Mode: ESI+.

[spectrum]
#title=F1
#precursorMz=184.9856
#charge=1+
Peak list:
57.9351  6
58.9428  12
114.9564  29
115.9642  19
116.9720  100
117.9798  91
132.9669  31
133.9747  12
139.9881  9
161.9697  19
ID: Likely inorganic or metal-containing ion. RT = 7.0 min

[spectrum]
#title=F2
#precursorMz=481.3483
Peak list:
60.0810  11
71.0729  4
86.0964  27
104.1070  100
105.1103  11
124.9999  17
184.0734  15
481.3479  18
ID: The ion is C24H51NO6P+. Likely class: Glycerophospholipids. The selected precursor is its M+1 isotope peak. RT = 7.3 min

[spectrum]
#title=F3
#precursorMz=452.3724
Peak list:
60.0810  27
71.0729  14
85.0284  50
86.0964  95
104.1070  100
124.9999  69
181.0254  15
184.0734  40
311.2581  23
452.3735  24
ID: By mass alone: 104.1070 C5H14NO+, 86.0964 C5H12N+, 85.0284 C4H5O2+, 60.0810 C3H10N+. Often a marker: 104.1070 (choline), 85.0284 (the acylcarnitine marker); isomers are possible. Formula: undetermined. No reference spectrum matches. RT = 7.2 min

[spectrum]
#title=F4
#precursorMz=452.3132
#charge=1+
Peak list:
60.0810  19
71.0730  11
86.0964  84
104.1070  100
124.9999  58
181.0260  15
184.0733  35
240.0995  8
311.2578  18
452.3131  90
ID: Ion C22H47NO6P+, likely [M+H]+ of C22H46NO6P; structure open. Likely class: Glycerophospholipids. RT = 7.1 min

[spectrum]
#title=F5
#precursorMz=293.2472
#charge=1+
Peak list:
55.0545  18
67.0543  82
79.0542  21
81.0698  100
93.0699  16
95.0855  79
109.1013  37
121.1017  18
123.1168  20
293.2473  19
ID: A weak lead: FA 18:3 methyl ester, C19H32O2, [M+H]+. RT = 7.2 min

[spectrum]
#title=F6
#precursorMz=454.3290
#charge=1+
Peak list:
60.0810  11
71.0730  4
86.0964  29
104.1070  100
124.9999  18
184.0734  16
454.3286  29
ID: Probably LPC O-14:0, C22H48NO6P, as [M+H]+. RT = 7.2 min

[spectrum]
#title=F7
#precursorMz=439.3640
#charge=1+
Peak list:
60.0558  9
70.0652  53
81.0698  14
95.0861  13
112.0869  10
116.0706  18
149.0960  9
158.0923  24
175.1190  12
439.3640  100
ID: Main product ions: 158.0923 C6H12N3O2+, 70.0652 C4H8N+. Probably FA 18:1 amide of arginine, C24H46N4O3, as [M+H]+. RT = 6.8 min

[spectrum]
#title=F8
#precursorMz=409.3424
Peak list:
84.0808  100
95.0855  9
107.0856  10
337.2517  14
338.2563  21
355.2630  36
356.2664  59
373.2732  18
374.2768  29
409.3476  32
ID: Fragment formulas: 107.0856 C8H11+, 95.0855 C7H11+, 84.0808 C5H10N+. Ion C24H45N2O3+, likely [M+H]+ of C24H44N2O3; structure open. RT = 6.9 min

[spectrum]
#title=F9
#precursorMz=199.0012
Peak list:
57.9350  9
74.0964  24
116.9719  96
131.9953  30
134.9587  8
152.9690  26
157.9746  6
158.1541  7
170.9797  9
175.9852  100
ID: Likely inorganic or metal-containing ion. RT = 7.4 min

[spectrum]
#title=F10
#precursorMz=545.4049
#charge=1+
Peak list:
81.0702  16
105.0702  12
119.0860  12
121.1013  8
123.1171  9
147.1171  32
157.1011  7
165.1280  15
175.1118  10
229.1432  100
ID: Ion C30H57O8+, likely [M+H]+ of C30H56O8; structure open. A better scan would help confirm this. RT = 7.0 min

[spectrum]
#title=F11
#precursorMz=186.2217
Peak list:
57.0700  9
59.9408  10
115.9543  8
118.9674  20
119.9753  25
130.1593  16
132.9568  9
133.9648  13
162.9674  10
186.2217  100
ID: Mass differences fit C4H8 to 130.1593. Peaks explained: 130.1593 C8H20N+, 57.0700 C4H9+. The ion is C12H28N+. RT = 7.0 min

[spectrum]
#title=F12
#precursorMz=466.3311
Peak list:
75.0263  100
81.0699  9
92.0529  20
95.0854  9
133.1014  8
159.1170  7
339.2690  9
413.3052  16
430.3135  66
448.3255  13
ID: Ion formula probably C23H49NO6P+. A better scan would help confirm this. Some main peaks are unassigned, so the spectrum may be mixed. RT = 6.9 min

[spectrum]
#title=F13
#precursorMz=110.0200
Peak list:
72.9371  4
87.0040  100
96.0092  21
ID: Reads as magnesium adduct ion (MgC2H4N3O+). RT = 7.2 min

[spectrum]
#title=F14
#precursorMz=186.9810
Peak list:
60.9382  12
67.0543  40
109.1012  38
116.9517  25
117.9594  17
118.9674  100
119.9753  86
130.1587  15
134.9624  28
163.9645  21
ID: Likely inorganic or metal-containing ion. RT = 7.2 min

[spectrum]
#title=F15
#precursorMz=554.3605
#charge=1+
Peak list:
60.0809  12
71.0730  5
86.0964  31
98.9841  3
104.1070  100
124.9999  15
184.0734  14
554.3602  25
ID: Peaks explained: 184.0734 C5H15NO4P+, 124.9999 C2H6O4P+, 104.1070 C5H14NO+, 86.0964 C5H12N+, 60.0809 C3H10N+. Ion formula probably C30H53NO6P+. Likely class: Glycerophospholipids. RT = 7.4 min

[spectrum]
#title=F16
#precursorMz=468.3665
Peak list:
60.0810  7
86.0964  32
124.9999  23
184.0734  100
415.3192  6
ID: By mass alone: 86.0964 C5H12N+, 60.0810 C3H10N+. Formula: undetermined. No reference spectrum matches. RT = 6.8 min

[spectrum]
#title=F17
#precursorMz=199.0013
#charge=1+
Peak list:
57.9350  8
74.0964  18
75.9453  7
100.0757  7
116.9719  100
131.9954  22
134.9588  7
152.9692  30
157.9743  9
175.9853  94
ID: Likely inorganic or metal-containing ion. RT = 6.8 min

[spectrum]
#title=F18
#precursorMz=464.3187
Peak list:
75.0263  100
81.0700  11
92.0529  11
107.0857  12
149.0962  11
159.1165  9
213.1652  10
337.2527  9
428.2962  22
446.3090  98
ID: Mass differences fit H2O to 446.3090. Assigned ions: 446.3090 C27H44NO2S+, 75.0263 C3H7S+. Ion formula probably C27H46NO3S+. Likely class: Steroids and steroid derivatives. RT = 7.0 min

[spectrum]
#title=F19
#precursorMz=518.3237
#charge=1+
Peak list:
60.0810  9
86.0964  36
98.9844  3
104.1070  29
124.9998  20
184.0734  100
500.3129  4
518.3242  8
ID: Ion formula probably C24H50NNaO7P+. This ion alone may not settle the call. RT = 7.0 min

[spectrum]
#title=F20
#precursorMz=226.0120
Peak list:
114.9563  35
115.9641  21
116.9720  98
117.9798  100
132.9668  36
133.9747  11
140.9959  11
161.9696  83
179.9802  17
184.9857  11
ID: Likely inorganic or metal-containing ion. RT = 7.3 min

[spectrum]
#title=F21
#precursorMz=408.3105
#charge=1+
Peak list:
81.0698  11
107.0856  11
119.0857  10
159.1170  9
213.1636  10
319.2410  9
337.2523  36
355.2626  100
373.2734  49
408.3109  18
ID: Mass differences fit H2O + NH3 to 373.2734. Fragments: 373.2734 C24H37O3+, 355.2626 C24H35O2+, 337.2523 C24H33O+. [M+NH4]+ of C24H38O4; a weak lead is 7alpha-hydroxy-3-oxo-5beta-cholan-24-oate, CC(CCC(=O)O)C1CCC2C3C(O)CC4CC(=O)CCC4(C)C3CCC12C or something close to it. Likely class: Steroids and steroid derivatives. RT = 6.9 min.
Structure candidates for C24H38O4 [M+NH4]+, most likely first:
- 12alpha-hydroxy-3-oxo-5beta-cholan-24-oate, CC(CCC(=O)O)C1CCC2C3CCC4CC(=O)CCC4(C)C3CC(O)C12C, p=21%
- 7alpha-hydroxy-3-oxo-5beta-cholan-24-oate, CC(CCC(=O)O)C1CCC2C3C(O)CC4CC(=O)CCC4(C)C3CCC12C, p=20%
- 6beta-Hydroxy-3-oxo-5beta-cholan-24-oic Acid, CC(CCC(=O)O)C1CCC2C3CC(O)C4CC(=O)CCC4(C)C3CCC12C, p=5%
- not listed, p=54%

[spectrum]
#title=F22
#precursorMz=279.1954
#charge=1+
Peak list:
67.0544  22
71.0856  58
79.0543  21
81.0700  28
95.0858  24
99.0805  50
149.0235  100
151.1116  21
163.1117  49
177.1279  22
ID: Main product ions: 99.0805 C6H11O+, 71.0856 C5H11+. The ion is C17H27O3+. RT = 7.0 min

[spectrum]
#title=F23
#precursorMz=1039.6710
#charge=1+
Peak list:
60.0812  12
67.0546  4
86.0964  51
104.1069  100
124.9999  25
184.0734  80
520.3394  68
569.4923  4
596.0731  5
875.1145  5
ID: Assigned ions: 184.0734 C5H15NO4P+, 104.1069 C5H14NO+, 86.0964 C5H12N+. Ion formula probably C52H101N2O14P2+. RT = 7.3 min

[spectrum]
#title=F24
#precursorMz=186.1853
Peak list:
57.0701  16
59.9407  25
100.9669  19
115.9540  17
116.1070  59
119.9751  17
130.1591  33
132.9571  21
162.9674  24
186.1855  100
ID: Peaks explained: 130.1591 C8H20N+, 116.1070 C6H14NO+, 57.0701 C4H9+. Ion C11H24NO+, likely [M+H]+ of C11H23NO; structure open. RT = 6.8 min

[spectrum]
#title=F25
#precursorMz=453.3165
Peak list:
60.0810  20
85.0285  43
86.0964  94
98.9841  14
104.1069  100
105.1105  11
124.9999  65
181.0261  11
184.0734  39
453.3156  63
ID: A weak lead: LPC O-14:1, C22H46NO6P, [M+H]+. The selected precursor is its M+1 isotope peak. RT = 7.2 min

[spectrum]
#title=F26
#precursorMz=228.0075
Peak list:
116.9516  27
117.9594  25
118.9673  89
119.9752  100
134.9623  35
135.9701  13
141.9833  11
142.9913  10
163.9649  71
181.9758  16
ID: Likely inorganic or metal-containing ion. RT = 7.4 min

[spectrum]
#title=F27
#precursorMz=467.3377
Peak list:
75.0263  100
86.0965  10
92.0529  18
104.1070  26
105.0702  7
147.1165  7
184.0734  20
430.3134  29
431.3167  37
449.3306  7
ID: Mass differences fit 2 H2O to 431.3167. By mass alone: 147.1165 C11H15+, 105.0702 C8H9+, 104.1070 C5H14NO+, 86.0965 C5H12N+. Often a marker: 104.1070 (choline); isomers are possible. Formula: undetermined. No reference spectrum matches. RT = 6.9 min

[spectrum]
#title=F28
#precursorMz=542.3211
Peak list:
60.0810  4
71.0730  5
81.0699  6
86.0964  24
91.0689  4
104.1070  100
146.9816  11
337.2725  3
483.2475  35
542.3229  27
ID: Mass differences fit C3H9N to 483.2475. Fragments: 483.2475 C23H41NaO7P+, 146.9816 C2H5NaO4P+, 104.1070 C5H14NO+, 86.0964 C5H12N+. Ion C26H50NNaO7P+, likely [M+Na]+ of C26H50NO7P; structure open. Likely class: Glycerophospholipids. RT = 7.3 min

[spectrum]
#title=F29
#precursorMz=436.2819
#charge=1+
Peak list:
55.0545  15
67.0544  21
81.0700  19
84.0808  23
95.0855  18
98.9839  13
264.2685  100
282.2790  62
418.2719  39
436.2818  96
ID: Mass differences fit H2O to 418.2719. Fragments: 418.2719 C21H41NO5P+, 282.2790 C18H36NO+, 264.2685 C18H34N+. Probably LPE O-16:2, C21H42NO6P, as [M+H]+. RT = 7.3 min

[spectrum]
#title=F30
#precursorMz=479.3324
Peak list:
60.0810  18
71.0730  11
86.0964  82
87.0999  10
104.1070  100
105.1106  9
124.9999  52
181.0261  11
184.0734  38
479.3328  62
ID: A weak lead: LPC O-16:2, C24H48NO6P, [M+H]+. The selected precursor is its M+1 isotope peak. RT = 7.3 min

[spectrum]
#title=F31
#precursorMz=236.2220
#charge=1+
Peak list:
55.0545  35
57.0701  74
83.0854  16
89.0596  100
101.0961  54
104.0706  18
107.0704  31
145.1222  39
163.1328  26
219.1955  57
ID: Mass differences fit NH3 to 219.1955. Assigned ions: 219.1955 C12H27O3+, 163.1328 C8H19O3+, 107.0704 C4H11O3+, 101.0961 C6H13O+, 57.0701 C4H9+, 55.0545 C4H7+. [M+NH4]+ of C12H26O3, probably 1-[2-(2-butoxyethoxy)ethoxy]butane, CCCCOCCOCCOCCCC. Likely class: Organooxygen compounds. RT = 7.1 min.
Structure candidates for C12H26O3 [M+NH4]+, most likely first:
- 1-[2-(2-butoxyethoxy)ethoxy]butane, CCCCOCCOCCOCCCC, p=78%
- not listed, p=22%

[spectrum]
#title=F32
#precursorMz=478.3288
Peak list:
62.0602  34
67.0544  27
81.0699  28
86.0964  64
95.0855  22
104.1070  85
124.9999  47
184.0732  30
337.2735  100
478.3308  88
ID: A weak lead: LPC O-16:2, C24H48NO6P, [M+H]+. RT = 7.3 min

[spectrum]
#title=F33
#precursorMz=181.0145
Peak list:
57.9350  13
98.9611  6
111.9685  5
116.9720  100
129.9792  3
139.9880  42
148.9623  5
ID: Likely inorganic or metal-containing ion. RT = 7.0 min

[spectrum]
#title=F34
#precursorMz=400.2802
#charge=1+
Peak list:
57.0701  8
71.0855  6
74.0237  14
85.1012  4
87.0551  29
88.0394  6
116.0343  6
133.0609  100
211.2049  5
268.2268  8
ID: [M+H]+ of C20H37N3O5; a weak lead is CCCCCCCCCCCCCC(=O)NCC(=O)NC(CC(N)=O)C(=O)O or something close to it. Likely class: Carboxylic acids and derivatives. RT = 7.1 min.
Structure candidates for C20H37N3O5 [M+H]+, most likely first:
- CCCCCCCCCCCCCC(=O)NCC(=O)NC(CC(N)=O)C(=O)O, p=68%
- not listed, p=32%

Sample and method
Source: Mus musculus
Mass spectrometer: Q Exactive
Extract: 70% methanol
Material: cecum
Dataset: BAAT knockout mouse metabolome
Keywords: Mouse, bile acid, BAAT
Repository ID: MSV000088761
